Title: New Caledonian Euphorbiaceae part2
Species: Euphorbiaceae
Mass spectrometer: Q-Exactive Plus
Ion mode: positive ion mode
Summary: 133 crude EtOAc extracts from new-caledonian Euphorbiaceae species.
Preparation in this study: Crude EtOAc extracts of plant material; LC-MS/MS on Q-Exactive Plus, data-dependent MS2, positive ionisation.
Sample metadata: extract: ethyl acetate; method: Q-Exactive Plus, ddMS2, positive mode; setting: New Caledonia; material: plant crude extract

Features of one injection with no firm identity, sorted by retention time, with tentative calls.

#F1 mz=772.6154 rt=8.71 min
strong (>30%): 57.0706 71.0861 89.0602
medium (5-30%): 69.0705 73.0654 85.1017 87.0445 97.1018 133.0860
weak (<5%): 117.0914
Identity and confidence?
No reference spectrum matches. No formula scored well. Fragments with one fitting formula: 133.0860 C6H13O3+, 97.1018 C7H13+, 89.0602 C4H9O2+, 87.0445 C4H7O2+, 85.1017 C6H13+, 73.0654 C4H9O+, 71.0861 C5H11+, 69.0705 C5H9+. Possible markers: 133.0860 (polyethylene glycol unit), 89.0602 (polyethylene glycol unit).

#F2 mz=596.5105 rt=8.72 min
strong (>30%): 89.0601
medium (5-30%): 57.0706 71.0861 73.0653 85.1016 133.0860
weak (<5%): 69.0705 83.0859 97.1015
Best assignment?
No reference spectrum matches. No formula scored well. Fragments with one fitting formula: 133.0860 C6H13O3+, 89.0601 C4H9O2+, 85.1016 C6H13+, 73.0653 C4H9O+, 71.0861 C5H11+. Possible markers: 133.0860 (polyethylene glycol unit), 89.0601 (polyethylene glycol unit).

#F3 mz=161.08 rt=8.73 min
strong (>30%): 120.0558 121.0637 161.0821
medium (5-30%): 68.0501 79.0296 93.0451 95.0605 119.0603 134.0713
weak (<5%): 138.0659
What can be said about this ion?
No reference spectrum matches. No formula scored well. Fragments with one fitting formula: 95.0605 C5H7N2+, 93.0451 C5H5N2+, 79.0296 C4H3N2+, 68.0501 C4H6N+.

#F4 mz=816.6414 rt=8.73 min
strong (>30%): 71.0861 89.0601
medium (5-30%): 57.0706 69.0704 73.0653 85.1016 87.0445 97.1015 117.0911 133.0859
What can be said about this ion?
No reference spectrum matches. No formula scored well. Fragments with one fitting formula: 133.0859 C6H13O3+, 117.0911 C6H13O2+, 97.1015 C7H13+, 89.0601 C4H9O2+, 87.0445 C4H7O2+, 85.1016 C6H13+, 73.0653 C4H9O+, 71.0861 C5H11+, 69.0704 C5H9+. Possible markers: 133.0859 (polyethylene glycol unit), 89.0601 (polyethylene glycol unit).

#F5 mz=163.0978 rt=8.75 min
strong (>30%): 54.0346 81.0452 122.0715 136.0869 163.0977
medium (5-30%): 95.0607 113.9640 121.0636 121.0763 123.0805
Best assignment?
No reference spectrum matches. No formula scored well. Fragments with one fitting formula: 136.0869 C7H10N3+, 123.0805 C8H11O+, 122.0715 C6H8N3+, 121.0763 C7H9N2+, 95.0607 C5H7N2+, 81.0452 C4H5N2+.

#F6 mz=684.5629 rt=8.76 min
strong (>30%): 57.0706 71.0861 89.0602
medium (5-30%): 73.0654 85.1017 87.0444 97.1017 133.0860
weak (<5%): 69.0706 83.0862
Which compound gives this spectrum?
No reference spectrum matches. No formula scored well. Fragments with one fitting formula: 133.0860 C6H13O3+, 97.1017 C7H13+, 89.0602 C4H9O2+, 87.0444 C4H7O2+, 85.1017 C6H13+, 73.0654 C4H9O+, 71.0861 C5H11+. Possible markers: 133.0860 (polyethylene glycol unit), 89.0602 (polyethylene glycol unit).

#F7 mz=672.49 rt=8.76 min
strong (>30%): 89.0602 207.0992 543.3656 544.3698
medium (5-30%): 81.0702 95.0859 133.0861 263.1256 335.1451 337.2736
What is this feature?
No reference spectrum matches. No formula scored well. Fragments with one fitting formula: 133.0861 C6H13O3+, 95.0859 C7H11+, 89.0602 C4H9O2+, 81.0702 C6H9+. Possible markers: 89.0602 (polyethylene glycol unit).

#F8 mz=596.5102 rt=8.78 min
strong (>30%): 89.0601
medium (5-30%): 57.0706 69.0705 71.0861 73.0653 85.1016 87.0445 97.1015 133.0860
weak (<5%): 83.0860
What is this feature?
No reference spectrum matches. No formula scored well. Fragments with one fitting formula: 133.0860 C6H13O3+, 97.1015 C7H13+, 89.0601 C4H9O2+, 87.0445 C4H7O2+, 85.1016 C6H13+, 73.0653 C4H9O+, 71.0861 C5H11+, 69.0705 C5H9+. Possible markers: 133.0860 (polyethylene glycol unit), 89.0601 (polyethylene glycol unit).
